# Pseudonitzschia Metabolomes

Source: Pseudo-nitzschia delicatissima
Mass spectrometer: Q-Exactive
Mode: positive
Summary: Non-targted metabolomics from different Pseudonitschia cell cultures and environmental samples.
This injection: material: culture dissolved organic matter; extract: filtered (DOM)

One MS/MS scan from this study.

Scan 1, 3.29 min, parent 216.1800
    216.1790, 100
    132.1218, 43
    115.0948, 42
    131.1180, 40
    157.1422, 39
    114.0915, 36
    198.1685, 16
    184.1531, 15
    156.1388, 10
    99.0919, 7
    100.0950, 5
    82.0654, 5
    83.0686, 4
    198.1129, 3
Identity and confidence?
Ion formula probably C11H23N2O2+. What was isolated is the M+1 isotope of that ion.
